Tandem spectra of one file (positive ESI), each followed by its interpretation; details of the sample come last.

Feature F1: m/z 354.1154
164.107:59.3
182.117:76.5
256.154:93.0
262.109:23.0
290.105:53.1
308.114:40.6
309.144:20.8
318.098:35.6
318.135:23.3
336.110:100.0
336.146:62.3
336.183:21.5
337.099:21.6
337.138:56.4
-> Low-mass fragments fit 164.107 C10H14NO+. tR 2.3 min.

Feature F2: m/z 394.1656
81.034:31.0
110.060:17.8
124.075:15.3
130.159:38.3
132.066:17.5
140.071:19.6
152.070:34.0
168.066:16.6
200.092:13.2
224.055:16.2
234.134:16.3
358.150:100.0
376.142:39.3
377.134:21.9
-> Low-mass fragments fit 168.066 C8H10NO3+, 152.070 C8H10NO2+, 140.071 C7H10NO2+, 132.066 C5H10NO3+, 130.159 C8H20N+, 124.075 C7H10NO+, 110.060 C6H8NO+, 81.034 C5H5O+. tR 2.5 min.

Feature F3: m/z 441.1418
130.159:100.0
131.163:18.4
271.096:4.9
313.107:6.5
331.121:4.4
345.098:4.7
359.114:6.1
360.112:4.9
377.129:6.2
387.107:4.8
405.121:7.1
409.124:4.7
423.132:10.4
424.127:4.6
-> Neutral losses: H2O to 423.132. Low-mass fragments fit 130.159 C8H20N+. Candidate ion formulas, none certain: C24H22N2NaO5+ 0.32. tR 2.6 min.

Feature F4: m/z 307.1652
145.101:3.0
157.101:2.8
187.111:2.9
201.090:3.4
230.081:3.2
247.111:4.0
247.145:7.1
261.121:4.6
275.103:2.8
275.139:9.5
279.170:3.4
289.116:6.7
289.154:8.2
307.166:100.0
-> Ion formula probably C16H23N2O4+. tR 2.9 min.
Peak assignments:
- 145.101 = C11H13+
- 157.101 = C12H13+
- 201.090 = C13H13O2+
- 230.081 = C13H12NO3+
- 247.145 = C14H19N2O2+
- 275.139 = C15H19N2O3+
- 279.170 = C15H23N2O3+
- 289.154 = C16H21N2O3+
- 307.166 = precursor

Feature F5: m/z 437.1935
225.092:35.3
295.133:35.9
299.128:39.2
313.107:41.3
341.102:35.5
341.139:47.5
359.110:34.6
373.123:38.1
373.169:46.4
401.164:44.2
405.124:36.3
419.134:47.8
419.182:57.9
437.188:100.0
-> Reads as metal adduct ion. tR 3.5 min.

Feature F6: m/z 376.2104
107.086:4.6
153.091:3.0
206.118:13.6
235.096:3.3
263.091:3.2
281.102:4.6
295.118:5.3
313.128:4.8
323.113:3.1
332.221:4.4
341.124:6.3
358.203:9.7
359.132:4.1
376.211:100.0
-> Neutral losses: CO2 to 332.221. Low-mass fragments fit 153.091 C9H13O2+, 107.086 C8H11+. tR 3.6 min.

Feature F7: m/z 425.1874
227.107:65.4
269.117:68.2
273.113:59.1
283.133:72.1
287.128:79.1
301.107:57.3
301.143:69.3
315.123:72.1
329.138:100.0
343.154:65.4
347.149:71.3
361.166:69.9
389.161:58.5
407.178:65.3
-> Probably not a sample metabolite as such: calcium adduct ion, CaC17H37O7S+. tR 3.9 min.

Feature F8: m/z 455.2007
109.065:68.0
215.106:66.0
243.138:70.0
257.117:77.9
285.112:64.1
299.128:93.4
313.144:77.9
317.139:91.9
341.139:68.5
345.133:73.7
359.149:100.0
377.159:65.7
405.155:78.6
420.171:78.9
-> Probably not a sample metabolite as such: calcium adduct ion, CaC16H37N3O7S+. tR 4.3 min.

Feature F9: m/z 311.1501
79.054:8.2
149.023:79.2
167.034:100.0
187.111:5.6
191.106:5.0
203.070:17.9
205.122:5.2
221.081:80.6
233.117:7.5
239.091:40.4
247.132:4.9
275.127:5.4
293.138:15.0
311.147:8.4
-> C16H23O6+; most likely C16H22O6 as [M+H]+. No structure assigned. Class: Benzene and substituted derivatives. tR 4.5 min.
Peak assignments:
- 79.054 = C6H7+
- 149.023 = C8H5O3+
- 167.034 = C8H7O4+
- 187.111 = C13H15O+
- 191.106 = C12H15O2+
- 205.122 = C13H17O2+
- 221.081 = C12H13O4+
- 233.117 = C14H17O3+
- 239.091 = C12H15O5+
- 275.127 = C16H19O4+
- 293.138 = C16H21O5+
- 311.147 = precursor

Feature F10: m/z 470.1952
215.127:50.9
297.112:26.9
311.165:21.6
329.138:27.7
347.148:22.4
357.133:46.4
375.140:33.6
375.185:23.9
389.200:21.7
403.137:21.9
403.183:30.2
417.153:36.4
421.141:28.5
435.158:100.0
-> Neutral losses: H2O + NH3 to 435.158. tR 4.6 min.

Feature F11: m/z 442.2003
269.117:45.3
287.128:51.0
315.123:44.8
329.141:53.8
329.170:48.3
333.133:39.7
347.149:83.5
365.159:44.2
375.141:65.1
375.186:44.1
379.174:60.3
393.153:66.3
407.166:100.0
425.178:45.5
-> Unassigned. tR 4.8 min.

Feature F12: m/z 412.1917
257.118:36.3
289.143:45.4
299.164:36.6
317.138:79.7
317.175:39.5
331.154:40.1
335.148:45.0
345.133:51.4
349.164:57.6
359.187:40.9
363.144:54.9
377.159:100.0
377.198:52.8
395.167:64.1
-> Unassigned. tR 4.9 min.

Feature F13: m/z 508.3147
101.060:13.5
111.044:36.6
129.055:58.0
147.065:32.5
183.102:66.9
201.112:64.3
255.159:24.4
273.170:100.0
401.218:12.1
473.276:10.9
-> Low-mass fragments fit 147.065 C6H11O4+, 129.055 C6H9O3+, 111.044 C6H7O2+, 101.060 C5H9O2+. tR 5.2 min.

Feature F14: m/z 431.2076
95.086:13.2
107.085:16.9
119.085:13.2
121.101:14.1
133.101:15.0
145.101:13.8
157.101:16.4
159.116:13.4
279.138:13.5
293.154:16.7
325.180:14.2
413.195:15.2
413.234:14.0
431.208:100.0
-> Ion formula probably C24H31O7+. This scan alone may not settle the call. tR 5.3 min.
Chance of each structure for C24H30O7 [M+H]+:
- COC(=O)C1CC23OC2C(=O)CCC3(C)C23OC2CC2(C)C(CCC24CCC(=O)O4)C13 (19%)
- COC(=O)C1C(O)C2=CC(=O)CCC2(C)C23OC2CC2(C)C(CCC24CCC(=O)O4)C13 (5%)
- COC(=O)C1CC2=COC(=O)CCC2(C)C23OC2CC2(C)C(CCC24CCC(=O)O4)C13 (4%)
- CC1OC2OC(=O)C3(C)CC4=C(CO)C5=C(CCC4(C)C(C1=O)C23)C(C)(C)OC(=O)C5 (3%)
- none of these (69%)
Peak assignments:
- 95.086 = C7H11+
- 107.085 = C8H11+
- 119.085 = C9H11+
- 121.101 = C9H13+
- 133.101 = C10H13+
- 145.101 = C11H13+
- 157.101 = C12H13+
- 159.116 = C12H15+
- 279.138 = C19H19O2+
- 293.154 = C20H21O2+
- 325.180 = C21H25O3+
- 413.195 = C24H29O6+
- 431.208 = precursor

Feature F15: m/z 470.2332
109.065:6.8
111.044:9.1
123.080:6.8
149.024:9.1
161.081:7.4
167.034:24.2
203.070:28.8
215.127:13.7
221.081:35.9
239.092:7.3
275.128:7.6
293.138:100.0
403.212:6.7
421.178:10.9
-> Low-mass fragments fit 161.081 C7H13O4+, 123.080 C8H11O+, 111.044 C6H7O2+, 109.065 C7H9O+. tR 5.6 min.

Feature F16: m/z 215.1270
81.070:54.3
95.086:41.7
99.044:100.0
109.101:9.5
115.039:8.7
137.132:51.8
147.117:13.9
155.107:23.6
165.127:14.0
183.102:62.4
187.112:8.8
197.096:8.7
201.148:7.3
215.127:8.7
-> C11H19O4+; most likely C11H18O4 as [M+H]+. No structure assigned. tR 5.6 min.
Peak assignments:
- 81.070 = C6H9+
- 95.086 = C7H11+
- 99.044 = C5H7O2+
- 109.101 = C8H13+
- 115.039 = C5H7O3+
- 137.132 = C10H17+
- 155.107 = C9H15O2+
- 183.102 = C10H15O3+
- 215.127 = precursor

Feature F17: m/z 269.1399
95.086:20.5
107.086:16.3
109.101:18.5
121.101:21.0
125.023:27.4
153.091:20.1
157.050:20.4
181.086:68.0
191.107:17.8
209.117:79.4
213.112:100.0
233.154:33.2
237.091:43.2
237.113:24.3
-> Neutral losses: CH4O to 237.113. Low-mass fragments fit 157.050 C7H9O4+, 125.023 C6H5O3+, 121.101 C9H13+, 109.101 C8H13+, 107.086 C8H11+, 95.086 C7H11+. tR 5.9 min.

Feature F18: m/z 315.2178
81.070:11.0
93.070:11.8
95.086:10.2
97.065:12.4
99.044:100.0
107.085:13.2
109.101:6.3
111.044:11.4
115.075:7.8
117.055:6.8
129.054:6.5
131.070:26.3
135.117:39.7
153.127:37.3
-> Ion formula probably C17H31O5+. tR 6.0 min.
Peak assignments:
- 81.070 = C6H9+
- 93.070 = C7H9+
- 95.086 = C7H11+
- 97.065 = C6H9O+
- 99.044 = C5H7O2+
- 107.085 = C8H11+
- 109.101 = C8H13+
- 111.044 = C6H7O2+
- 115.075 = C6H11O2+
- 117.055 = C5H9O3+
- 129.054 = C6H9O3+
- 131.070 = C6H11O3+
- 135.117 = C10H15+
- 153.127 = C10H17O+

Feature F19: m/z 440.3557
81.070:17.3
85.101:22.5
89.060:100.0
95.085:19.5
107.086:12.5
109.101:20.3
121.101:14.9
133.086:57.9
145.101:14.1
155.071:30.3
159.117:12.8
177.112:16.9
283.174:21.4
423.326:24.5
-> Ion formula probably C25H47N2O4+. What was isolated is the M+1 isotope of that ion. tR 6.0 min.

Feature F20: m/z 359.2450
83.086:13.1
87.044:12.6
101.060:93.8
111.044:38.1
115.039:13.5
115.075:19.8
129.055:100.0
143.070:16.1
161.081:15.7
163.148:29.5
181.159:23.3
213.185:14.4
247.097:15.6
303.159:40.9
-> Low-mass fragments fit 163.148 C12H19+, 143.070 C7H11O3+, 129.055 C6H9O3+, 115.075 C6H11O2+, 115.039 C5H7O3+, 111.044 C6H7O2+, 101.060 C5H9O2+, 87.044 C4H7O2+, 83.086 C6H11+. tR 6.1 min.

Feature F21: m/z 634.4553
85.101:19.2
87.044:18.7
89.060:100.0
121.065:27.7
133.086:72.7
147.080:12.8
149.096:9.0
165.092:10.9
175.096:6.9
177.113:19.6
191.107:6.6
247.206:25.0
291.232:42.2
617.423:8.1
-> [M+NH4]+ of C33H60O10; best candidate, uncertain: Nonoxynol-9, CCCCCCCCCc1ccc(OCCOCCOCCOCCOCCOCCOCCOCCOCCO)cc1. tR 6.1 min.
Chance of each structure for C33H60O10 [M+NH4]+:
- Nonoxynol-9, CCCCCCCCCc1ccc(OCCOCCOCCOCCOCCOCCOCCOCCOCCO)cc1 (53%)
- CCCCCCC(C)(C)c1ccc(OCCOCCOCCOCCOCCOCCOCCOCCOCCO)cc1 (8%)
- CCC(C)CC(C)(CC)c1ccc(OCCOCCOCCOCCOCCOCCOCCOCCOCCO)cc1 (6%)
- CCC(C)CCC(CC)c1ccc(OCCOCCOCCOCCOCCOCCOCCOCCOCCO)cc1 (6%)
- none of these (27%)
Peak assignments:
- 85.101 = C6H13+
- 87.044 = C4H7O2+
- 89.060 = C4H9O2+
- 121.065 = C8H9O+
- 133.086 = C6H13O3+
- 147.080 = C10H11O+
- 149.096 = C10H13O+
- 165.092 = C10H13O2+
- 175.096 = C8H15O4+
- 177.113 = C8H17O4+
- 191.107 = C12H15O2+
- 247.206 = C17H27O+
- 291.232 = C19H31O2+

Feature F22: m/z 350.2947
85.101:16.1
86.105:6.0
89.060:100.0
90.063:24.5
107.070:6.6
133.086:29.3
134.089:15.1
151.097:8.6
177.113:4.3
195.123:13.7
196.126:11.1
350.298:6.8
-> Low-mass fragments fit 133.086 C6H13O3+, 107.070 C4H11O3+, 89.060 C4H9O2+, 85.101 C6H13+. Often a marker: 133.086 (polyethylene glycol unit), 89.060 (polyethylene glycol unit); isomers are possible. tR 6.2 min.

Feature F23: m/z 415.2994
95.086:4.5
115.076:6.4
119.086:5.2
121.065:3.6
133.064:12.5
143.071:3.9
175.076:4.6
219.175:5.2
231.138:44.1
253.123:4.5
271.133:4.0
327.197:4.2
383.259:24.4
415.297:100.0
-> Low-mass fragments fit 143.071 C7H11O3+, 133.064 C9H9O+, 121.065 C8H9O+, 119.086 C9H11+, 115.076 C6H11O2+, 95.086 C7H11+. tR 6.2 min.

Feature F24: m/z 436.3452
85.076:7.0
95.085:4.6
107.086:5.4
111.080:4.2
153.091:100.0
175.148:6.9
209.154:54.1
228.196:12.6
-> Low-mass fragments fit 107.086 C8H11+, 85.076 C4H9N2+. Candidate ion formulas, none certain: C23H50NO4S+ 0.19. tR 6.4 min.

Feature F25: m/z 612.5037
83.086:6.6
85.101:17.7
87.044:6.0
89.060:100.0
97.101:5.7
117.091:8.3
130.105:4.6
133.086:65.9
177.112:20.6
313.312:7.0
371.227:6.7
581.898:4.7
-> Tentatively CCCCCCCCCCCCCCCCOCCOCCOCCOCCOCCOCCOCCOCCO or a related isomer (C32H66O9, [M+NH4]+). Class: Organooxygen compounds. tR 7.2 min.
Chance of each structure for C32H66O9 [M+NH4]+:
- CCCCCCCCCCCCCCCCOCCOCCOCCOCCOCCOCCOCCOCCO (53%)
- none of these (47%)
Peak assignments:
- 83.086 = C6H11+
- 85.101 = C6H13+
- 87.044 = C4H7O2+
- 97.101 = C7H13+
- 117.091 = C6H13O2+
- 371.227 = C16H35O9+

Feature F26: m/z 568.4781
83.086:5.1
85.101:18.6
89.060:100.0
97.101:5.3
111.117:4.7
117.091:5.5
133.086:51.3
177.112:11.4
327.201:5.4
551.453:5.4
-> Tentatively CCCCCCCCCCCCCCCCOCCOCCOCCOCCOCCOCCOCCO or a related isomer (C30H62O8, [M+NH4]+). Class: Organooxygen compounds. tR 7.2 min.
Chance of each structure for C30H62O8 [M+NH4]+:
- CCCCCCCCCCCCCCCCOCCOCCOCCOCCOCCOCCOCCO (68%)
- none of these (32%)
Peak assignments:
- 83.086 = C6H11+
- 85.101 = C6H13+
- 97.101 = C7H13+
- 111.117 = C8H15+
- 117.091 = C6H13O2+
- 327.201 = C14H31O8+
- 551.453 = C30H63O8+

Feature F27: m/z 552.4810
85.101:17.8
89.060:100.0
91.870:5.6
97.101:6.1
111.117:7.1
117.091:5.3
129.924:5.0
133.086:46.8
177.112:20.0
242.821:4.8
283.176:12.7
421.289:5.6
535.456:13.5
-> Tentatively CCCCCCCCCCCCCCCCCCOCCOCCOCCOCCOCCOCCO or a related isomer (C30H62O7, [M+NH4]+). Class: Organooxygen compounds. tR 8.0 min.
Chance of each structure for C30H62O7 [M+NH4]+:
- CCCCCCCCCCCCCCCCCCOCCOCCOCCOCCOCCOCCO (63%)
- none of these (37%)
Peak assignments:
- 85.101 = C6H13+
- 97.101 = C7H13+
- 111.117 = C8H15+
- 117.091 = C6H13O2+
- 283.176 = C12H27O7+
- 535.456 = C30H63O7+

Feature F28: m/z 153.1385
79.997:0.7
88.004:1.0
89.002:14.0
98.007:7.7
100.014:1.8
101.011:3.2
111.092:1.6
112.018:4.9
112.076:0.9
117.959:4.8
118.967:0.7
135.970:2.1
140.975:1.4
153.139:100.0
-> Neutral losses: C3H6 to 111.092. Low-mass fragments fit 111.092 C6H11N2+. tR 8.1 min.

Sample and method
Source given for the study: environmental samples
Acquired on: Q Exactive
Material: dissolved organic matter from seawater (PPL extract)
Extract: solid phase extraction (PPL), methanol
Method: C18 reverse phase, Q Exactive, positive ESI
Title: Lab ETNP 2017 and 2018
Tags: DOM, marine metabolomes
